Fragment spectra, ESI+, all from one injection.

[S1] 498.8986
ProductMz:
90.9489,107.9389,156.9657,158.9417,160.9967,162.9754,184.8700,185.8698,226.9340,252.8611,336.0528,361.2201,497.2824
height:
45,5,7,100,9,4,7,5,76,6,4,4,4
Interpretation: Reads as inorganic or metal-containing ion. Confidence 0.80. RT 9.8 min.

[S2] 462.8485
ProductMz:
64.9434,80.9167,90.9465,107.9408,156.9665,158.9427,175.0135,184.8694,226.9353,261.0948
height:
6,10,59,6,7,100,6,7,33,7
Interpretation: Reads as inorganic or metal-containing ion. Confidence 0.80. RT 9.7 min.

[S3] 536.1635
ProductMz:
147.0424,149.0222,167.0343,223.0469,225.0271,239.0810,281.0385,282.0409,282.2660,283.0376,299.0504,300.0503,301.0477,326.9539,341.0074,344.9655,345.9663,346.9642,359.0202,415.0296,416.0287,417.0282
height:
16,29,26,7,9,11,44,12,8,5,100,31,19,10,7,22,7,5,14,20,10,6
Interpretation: Not annotated. RT 9.4 min.

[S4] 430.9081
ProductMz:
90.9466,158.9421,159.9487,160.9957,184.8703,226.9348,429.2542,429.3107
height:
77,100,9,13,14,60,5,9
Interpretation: Reads as inorganic or metal-containing ion. Confidence 0.80. RT 9.7 min.

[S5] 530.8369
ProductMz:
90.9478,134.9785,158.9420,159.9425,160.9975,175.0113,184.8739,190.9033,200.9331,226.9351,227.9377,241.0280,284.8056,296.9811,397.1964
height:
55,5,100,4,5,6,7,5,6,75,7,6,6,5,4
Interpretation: Reads as inorganic or metal-containing ion. Confidence 0.80. RT 9.8 min.

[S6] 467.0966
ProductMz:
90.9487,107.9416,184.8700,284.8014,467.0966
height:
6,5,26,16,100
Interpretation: Reads as inorganic or metal-containing ion. This scan alone may not settle the call. Confidence 0.62. RT 8.9 min.

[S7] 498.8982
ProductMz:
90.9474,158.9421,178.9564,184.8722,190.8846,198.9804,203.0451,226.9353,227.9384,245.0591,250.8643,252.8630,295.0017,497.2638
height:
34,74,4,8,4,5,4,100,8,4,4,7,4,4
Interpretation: Reads as inorganic or metal-containing ion. Confidence 0.80. RT 9.7 min.

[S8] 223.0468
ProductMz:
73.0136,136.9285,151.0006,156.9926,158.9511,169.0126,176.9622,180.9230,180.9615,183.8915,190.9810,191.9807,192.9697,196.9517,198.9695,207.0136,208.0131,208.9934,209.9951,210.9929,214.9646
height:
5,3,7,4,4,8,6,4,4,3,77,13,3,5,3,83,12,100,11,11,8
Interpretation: Reads as inorganic or metal-containing ion. This scan alone may not settle the call. Confidence 0.58. RT 3.0 min.

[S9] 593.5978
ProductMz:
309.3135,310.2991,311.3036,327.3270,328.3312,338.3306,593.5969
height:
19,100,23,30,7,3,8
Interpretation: Ranked ion formulas (unconfirmed): C38H77N2O2+ 0.19. RT 9.2 min.

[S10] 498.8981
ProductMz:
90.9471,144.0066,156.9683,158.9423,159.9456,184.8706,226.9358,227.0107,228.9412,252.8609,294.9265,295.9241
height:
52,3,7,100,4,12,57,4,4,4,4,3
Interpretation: Reads as inorganic or metal-containing ion. Confidence 0.80. RT 9.9 min.

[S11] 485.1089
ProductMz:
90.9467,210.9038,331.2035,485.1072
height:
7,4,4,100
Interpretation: Ion formula probably C22H22NaO11+. This scan alone may not settle the call. RT 6.5 min.

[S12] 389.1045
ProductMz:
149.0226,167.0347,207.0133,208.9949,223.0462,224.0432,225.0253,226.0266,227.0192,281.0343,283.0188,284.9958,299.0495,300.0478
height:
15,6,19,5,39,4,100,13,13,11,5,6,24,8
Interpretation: Ranked ion formulas (unconfirmed): C15H21N2O8S+ 0.24. RT 5.6 min.

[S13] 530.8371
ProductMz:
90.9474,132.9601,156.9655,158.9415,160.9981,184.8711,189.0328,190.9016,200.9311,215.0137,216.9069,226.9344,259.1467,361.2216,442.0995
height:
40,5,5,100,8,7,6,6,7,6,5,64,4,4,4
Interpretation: Reads as inorganic or metal-containing ion. Confidence 0.80. RT 9.8 min.

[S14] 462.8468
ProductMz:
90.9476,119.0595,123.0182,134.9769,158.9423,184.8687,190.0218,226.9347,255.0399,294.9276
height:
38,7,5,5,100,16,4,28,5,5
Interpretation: Reads as inorganic or metal-containing ion. Confidence 0.80. RT 10.0 min.

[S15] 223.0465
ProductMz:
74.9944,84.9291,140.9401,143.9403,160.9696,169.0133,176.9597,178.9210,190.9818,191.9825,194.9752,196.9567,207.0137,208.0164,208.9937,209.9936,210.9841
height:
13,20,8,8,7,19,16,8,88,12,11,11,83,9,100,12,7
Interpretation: Reads as inorganic or metal-containing ion. This scan alone may not settle the call. Confidence 0.66. RT 3.1 min.

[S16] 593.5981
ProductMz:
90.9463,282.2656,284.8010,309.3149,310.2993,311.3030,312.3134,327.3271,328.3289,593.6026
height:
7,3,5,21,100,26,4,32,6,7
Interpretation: Ranked ion formulas (unconfirmed): C38H77N2O2+ 0.22. RT 9.2 min.

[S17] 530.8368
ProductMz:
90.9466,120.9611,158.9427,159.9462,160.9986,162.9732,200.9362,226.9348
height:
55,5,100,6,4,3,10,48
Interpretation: Reads as inorganic or metal-containing ion. Confidence 0.80. RT 9.9 min.

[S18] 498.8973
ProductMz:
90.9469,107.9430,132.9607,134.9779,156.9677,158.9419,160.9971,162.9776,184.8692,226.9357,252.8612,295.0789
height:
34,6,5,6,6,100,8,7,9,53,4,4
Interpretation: Reads as inorganic or metal-containing ion. Confidence 0.80. RT 9.9 min.

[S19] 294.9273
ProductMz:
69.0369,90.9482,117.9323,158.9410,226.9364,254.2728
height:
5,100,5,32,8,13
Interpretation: Reads as inorganic or metal-containing ion. Confidence 0.80. RT 9.8 min.

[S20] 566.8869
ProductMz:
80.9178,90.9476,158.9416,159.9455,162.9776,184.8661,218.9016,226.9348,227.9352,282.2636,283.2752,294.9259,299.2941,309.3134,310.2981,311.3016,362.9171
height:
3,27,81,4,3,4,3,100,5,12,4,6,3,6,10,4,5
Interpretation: Reads as inorganic or metal-containing ion. Confidence 0.80. RT 10.0 min.

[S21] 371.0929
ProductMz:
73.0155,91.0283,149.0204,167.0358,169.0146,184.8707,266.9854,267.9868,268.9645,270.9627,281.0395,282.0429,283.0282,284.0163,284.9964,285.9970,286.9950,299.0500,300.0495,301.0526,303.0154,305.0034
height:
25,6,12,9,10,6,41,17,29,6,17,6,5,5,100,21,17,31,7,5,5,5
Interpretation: Probably not a sample metabolite as such: iron adduct ion, FeC14H23N2O6+. This scan alone may not settle the call. Confidence 0.72. RT 7.2 min.

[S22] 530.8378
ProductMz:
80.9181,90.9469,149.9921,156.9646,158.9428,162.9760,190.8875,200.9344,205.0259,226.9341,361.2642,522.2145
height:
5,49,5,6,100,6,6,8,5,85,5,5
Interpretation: Reads as inorganic or metal-containing ion. Confidence 0.80. RT 9.7 min.

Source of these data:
Organism listed for the study: Rivulariaceae
MS platform: maXis
Preparation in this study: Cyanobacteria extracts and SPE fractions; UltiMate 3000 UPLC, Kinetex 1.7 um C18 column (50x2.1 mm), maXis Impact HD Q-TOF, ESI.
Study design: Extracts and solid-phase extraction (SPE) fractions of cyanobacteria (Rivulariaceae) were analysed by LC-MS/MS for molecular networking. The runs include crude extracts, SPE fractions, methanol blanks and QC samples; no treatment comparison is designed.
This injection: method: C18 reversed phase LC-MS/MS, maXis Q-TOF, ESI
Dataset: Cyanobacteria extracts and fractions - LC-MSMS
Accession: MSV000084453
